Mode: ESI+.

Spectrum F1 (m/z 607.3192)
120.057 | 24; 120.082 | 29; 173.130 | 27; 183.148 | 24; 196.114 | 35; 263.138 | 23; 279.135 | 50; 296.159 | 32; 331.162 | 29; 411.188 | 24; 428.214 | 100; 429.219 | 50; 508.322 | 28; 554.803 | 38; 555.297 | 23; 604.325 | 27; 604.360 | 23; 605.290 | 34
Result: By mass alone: 120.082 C8H10N+. Observed at 215 s.

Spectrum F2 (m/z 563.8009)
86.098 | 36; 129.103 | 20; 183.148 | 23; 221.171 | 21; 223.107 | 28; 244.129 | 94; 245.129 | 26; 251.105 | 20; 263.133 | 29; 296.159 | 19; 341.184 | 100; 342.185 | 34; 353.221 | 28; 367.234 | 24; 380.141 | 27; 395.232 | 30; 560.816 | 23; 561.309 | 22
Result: By mass alone: 129.103 C6H13N2O+. Observed at 218 s.

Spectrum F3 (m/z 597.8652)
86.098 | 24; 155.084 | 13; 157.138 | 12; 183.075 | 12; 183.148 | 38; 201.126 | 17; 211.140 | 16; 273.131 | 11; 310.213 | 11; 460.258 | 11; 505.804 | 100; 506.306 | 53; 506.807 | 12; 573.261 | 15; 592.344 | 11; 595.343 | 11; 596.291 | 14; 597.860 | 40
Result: Unassigned. Observed at 230 s.

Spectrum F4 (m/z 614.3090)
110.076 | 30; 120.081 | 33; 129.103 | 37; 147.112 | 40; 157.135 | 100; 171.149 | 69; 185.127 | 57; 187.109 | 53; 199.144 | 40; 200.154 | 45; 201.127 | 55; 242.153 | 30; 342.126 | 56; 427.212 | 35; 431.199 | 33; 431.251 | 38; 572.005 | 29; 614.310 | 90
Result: By mass alone: 129.103 C6H13N2O+, 120.081 C8H10N+. Observed at 230 s.

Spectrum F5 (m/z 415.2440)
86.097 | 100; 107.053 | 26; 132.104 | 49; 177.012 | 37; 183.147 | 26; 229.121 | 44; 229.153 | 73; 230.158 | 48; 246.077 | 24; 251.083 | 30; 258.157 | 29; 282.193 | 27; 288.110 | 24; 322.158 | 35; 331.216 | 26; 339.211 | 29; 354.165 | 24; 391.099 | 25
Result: By mass alone: 86.097 C5H12N+. Observed at 230 s.

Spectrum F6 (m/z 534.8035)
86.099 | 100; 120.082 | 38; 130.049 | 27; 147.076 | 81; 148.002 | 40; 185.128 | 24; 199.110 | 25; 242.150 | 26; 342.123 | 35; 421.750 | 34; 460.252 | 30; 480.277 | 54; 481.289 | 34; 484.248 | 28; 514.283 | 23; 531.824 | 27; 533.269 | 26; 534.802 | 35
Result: By mass alone: 147.076 C5H11N2O3+, 120.082 C8H10N+. Observed at 235 s.

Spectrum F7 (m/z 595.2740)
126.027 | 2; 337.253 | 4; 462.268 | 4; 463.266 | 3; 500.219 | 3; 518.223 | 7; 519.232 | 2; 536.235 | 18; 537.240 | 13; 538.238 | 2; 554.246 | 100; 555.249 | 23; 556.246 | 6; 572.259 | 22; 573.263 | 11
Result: Ranked ion formulas (unconfirmed): C33H38F3N4OS+, score 0.09. Observed at 245 s.

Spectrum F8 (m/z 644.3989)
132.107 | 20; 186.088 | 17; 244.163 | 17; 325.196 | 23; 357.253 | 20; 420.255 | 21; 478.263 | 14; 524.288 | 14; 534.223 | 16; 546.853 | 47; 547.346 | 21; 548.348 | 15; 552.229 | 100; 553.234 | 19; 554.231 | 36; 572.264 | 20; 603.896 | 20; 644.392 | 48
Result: Unknown. Observed at 272 s.

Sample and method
Organism: Mus musculus
Acquired on: maXis
Study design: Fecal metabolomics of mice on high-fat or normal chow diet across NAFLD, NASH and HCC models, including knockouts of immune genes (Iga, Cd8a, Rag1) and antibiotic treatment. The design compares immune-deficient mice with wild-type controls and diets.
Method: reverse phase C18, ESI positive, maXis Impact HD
Extract: ethanol-water (9:1)
Time: 11 months
Health: SI, NASH, obese, no IgA
Genotype: Iga knockout
Treatment: high-fat diet
Antibiotics: none
Material: feces
Strain: C57Bl/6
Dataset: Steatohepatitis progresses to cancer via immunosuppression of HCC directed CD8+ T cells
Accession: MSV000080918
